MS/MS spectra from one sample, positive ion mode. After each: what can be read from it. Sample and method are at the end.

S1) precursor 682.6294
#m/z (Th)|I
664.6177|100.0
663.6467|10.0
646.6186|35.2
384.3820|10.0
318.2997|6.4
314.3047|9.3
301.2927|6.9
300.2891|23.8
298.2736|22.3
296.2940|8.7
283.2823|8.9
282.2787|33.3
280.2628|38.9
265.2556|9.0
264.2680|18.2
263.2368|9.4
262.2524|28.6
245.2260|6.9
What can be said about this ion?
Precursor loses H2O to 664.6177. Fragments: 300.2891 C18H38NO2+, 282.2787 C18H36NO+, 280.2628 C18H34NO+, 262.2524 C18H32N+. Ion formula C42H84NO5+; adduct and structure open. Class: Sphingolipids. RT = 1527 s

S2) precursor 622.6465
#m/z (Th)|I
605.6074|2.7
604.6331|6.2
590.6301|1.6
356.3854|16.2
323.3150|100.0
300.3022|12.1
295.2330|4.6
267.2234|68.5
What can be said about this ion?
Best ion formula, uncertain: C41H84NO2+. A better scan would help confirm this. RT = 1528 s

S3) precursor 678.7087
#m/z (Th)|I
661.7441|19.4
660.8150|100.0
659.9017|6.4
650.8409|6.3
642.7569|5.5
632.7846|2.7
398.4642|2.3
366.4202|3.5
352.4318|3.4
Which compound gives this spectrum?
Reads as inorganic or metal-containing ion. RT = 1530 s

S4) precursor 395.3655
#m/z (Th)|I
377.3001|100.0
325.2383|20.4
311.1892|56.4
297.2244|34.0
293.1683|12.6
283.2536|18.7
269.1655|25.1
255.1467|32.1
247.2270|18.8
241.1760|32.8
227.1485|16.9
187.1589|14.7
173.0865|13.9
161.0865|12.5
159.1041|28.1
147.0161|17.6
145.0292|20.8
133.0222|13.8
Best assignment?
Best ion formula, uncertain: C29H47+. A better scan would help confirm this. Some main peaks are unassigned, so the spectrum may be mixed. RT = 1531 s

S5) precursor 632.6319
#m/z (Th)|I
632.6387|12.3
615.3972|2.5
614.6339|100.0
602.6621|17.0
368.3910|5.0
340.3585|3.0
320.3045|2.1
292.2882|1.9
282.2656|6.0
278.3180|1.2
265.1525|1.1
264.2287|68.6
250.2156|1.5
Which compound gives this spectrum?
Best ion formula, uncertain: C42H82NO2+. This ion alone may not settle the call. Some main peaks are unassigned, so the spectrum may be mixed. RT = 1538 s

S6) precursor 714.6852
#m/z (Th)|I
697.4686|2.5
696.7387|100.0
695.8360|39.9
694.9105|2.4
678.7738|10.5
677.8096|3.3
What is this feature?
Best ion formula, uncertain: C44H90NO5+. The selected precursor is its M+2 isotope peak. RT = 1538 s

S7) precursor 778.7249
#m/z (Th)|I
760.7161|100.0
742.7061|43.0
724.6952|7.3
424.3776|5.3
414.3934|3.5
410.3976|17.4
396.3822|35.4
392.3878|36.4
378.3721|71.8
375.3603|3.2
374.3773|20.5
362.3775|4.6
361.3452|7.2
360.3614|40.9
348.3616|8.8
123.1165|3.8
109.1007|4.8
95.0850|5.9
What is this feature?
Precursor loses H2O to 760.7161, 2 H2O to 742.7061. Tentatively the lipid Cer 49:2;O4 (C49H95NO5, [M+H]+). RT = 1549 s

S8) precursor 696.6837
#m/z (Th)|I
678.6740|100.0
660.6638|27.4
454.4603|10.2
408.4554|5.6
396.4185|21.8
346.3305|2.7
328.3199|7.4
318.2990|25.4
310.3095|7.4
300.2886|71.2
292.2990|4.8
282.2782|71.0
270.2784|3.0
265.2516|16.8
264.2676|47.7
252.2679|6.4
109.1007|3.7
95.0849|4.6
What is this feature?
Precursor loses H2O to 678.6740, 2 H2O to 660.6638. Tentatively the lipid Cer 44:0;O3 (C44H89NO4, [M+H]+). RT = 1553 s

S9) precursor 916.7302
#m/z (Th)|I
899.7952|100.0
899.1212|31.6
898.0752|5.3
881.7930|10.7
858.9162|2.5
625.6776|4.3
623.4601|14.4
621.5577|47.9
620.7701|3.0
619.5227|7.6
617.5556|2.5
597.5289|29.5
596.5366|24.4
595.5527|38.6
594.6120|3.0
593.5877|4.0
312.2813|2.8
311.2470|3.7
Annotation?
Best ion formula, uncertain: C59H96NO6+. The selected precursor is its M+2 isotope peak. RT = 1553 s

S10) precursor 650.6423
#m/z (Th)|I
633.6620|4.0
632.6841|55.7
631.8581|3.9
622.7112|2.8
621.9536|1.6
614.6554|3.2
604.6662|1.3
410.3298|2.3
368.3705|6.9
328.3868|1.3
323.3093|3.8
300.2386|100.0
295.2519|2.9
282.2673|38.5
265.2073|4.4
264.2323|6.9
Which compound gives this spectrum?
Best ion formula, uncertain: C42H84NO3+. A better scan would help confirm this. RT = 1555 s

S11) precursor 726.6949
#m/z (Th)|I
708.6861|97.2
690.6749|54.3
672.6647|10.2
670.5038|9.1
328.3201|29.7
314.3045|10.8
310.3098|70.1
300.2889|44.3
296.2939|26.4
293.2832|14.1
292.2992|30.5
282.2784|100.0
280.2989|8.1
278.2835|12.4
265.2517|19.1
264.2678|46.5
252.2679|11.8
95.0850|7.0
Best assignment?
Precursor loses H2O to 708.6861, 2 H2O to 690.6749, 3 H2O to 672.6647. Fragment formulas: 708.6861 C45H90NO4+, 690.6749 C45H88NO3+, 310.3098 C20H40NO+, 300.2889 C18H38NO2+, 282.2784 C18H36NO+, 264.2678 C18H34N+. Likely the lipid Cer 45:0;O4 (C45H91NO5, [M+H]+). RT = 1557 s

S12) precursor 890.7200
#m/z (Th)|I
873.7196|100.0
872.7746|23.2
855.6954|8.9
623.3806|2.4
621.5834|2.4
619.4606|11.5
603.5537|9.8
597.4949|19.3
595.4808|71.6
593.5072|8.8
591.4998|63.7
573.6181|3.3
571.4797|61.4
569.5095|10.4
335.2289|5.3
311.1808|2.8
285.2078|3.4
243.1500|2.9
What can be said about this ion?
Best ion formula, uncertain: C57H96NO6+. Class: Glycerolipids. RT = 1561 s

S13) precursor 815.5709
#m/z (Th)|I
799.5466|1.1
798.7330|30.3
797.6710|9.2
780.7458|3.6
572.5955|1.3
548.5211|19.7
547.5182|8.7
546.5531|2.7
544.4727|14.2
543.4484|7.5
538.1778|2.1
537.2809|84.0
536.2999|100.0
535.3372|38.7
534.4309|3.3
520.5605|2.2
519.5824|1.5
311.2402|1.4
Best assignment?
Best ion formula, uncertain: C53H73N4O3+. The selected precursor is its M+2 isotope peak. RT = 1561 s

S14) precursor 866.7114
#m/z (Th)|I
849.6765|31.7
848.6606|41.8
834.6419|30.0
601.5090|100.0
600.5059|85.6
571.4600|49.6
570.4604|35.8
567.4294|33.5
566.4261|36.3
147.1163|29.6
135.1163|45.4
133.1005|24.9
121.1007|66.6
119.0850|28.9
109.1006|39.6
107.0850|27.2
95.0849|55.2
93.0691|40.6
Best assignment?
Best ion formula, uncertain: C55H94NO6+. The selected precursor is its M+2 isotope peak. RT = 1561 s

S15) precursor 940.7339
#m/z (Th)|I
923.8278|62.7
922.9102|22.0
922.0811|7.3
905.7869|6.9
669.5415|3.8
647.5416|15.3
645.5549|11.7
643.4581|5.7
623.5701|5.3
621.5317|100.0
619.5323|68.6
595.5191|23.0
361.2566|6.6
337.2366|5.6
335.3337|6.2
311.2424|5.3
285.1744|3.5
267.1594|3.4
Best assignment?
Best ion formula, uncertain: C61H98NO6+. RT = 1563 s

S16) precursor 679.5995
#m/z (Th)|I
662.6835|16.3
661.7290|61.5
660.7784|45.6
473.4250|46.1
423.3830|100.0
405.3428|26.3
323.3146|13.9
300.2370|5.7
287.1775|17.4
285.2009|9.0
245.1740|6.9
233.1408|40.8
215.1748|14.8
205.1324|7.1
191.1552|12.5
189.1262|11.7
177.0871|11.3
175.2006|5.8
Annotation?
Best ion formula, uncertain: C46H79O3+. A better scan would help confirm this. RT = 1563 s

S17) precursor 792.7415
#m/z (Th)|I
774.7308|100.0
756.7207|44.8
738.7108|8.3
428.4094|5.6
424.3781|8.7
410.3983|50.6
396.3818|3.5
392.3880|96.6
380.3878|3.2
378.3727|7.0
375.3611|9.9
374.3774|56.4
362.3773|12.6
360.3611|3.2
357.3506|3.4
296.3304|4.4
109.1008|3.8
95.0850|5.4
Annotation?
Precursor loses H2O to 774.7308, 2 H2O to 756.7207. Peaks explained: 774.7308 C50H96NO4+, 410.3983 C26H52NO2+, 392.3880 C26H50NO+, 374.3774 C26H48N+. Tentatively the lipid Cer 50:2;O4 (C50H97NO5, [M+H]+). RT = 1566 s

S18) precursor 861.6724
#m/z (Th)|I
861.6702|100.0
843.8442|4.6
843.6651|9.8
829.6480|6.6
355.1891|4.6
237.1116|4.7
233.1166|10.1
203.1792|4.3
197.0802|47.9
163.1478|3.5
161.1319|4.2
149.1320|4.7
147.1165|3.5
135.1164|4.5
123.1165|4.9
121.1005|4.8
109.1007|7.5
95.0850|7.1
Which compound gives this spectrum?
Precursor loses H2O to 843.6651, CH4O to 829.6480. By mass alone: 149.1320 C11H17+, 123.1165 C9H15+, 121.1005 C9H13+, 109.1007 C8H13+, 95.0850 C7H11+. Formula: undetermined. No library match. RT = 1567 s

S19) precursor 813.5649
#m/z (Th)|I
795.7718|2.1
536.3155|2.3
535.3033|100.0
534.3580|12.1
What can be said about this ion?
Likely formula C53H72N4O3 ([M+H]+, ion C53H73N4O3+). A better scan would help confirm this. RT = 1569 s.
Possible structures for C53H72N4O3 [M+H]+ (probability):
C=CC1=C(C)C2=NC1=CC1=NC(=CC3=C(C)C4=C(O)CC(=C5NC(=C2)C(C)C5CCC(=O)OCC=C(C)CCCC(C)CCCC(C)CCCC(C)C)C4=N3)C(CC)=C1C 0.33
none of these 0.67

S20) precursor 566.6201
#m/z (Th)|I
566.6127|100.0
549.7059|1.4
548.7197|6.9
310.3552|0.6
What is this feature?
Reads as inorganic or metal-containing ion. A better scan would help confirm this. RT = 1569 s

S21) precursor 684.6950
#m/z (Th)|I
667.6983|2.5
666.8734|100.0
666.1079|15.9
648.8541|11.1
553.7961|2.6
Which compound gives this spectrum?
Reads as inorganic or metal-containing ion. RT = 1571 s

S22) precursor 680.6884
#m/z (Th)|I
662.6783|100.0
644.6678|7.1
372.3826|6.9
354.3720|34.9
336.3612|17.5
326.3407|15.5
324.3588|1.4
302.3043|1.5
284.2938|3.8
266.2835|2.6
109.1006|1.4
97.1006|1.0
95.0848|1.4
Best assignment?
Precursor loses H2O to 662.6783. Likely the lipid Cer 44:0;O2 (C44H89NO3, [M+H]+). RT = 1572 s

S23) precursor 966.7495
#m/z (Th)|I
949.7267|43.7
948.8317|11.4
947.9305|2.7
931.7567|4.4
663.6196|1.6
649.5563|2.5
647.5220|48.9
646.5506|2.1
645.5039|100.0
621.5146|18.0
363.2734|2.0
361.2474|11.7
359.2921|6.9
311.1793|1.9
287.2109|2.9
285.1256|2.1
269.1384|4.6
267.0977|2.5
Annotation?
Precursor loses NH3 to 949.7267. Best ion formula, uncertain: C63H100NO6+. RT = 1573 s

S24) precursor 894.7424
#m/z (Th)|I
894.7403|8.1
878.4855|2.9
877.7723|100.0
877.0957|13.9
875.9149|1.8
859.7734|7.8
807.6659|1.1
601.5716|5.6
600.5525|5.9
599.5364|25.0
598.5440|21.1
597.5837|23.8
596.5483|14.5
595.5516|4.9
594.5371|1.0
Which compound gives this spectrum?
Best ion formula, uncertain: C57H98NO6+. The selected precursor is its M+2 isotope peak. RT = 1573 s

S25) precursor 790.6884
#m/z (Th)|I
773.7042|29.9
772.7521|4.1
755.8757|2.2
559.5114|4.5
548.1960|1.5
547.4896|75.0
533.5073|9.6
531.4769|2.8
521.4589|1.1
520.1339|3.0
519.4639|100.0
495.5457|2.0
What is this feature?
Ion formula C49H92NO6+; adduct and structure open. Class: Glycerolipids. A better scan would help confirm this. RT = 1574 s

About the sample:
Source given for the study: soil microbial community
Acquired on: LTQ Orbitrap Velos Pro
Study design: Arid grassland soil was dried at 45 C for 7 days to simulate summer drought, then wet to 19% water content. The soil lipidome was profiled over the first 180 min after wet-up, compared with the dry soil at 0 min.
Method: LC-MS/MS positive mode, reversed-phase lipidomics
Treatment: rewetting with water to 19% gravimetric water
Material: arid grassland soil
Time: 30 min after wet-up
Study: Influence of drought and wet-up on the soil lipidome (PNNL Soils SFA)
Tags: soil lipidomics, drought, wet-up
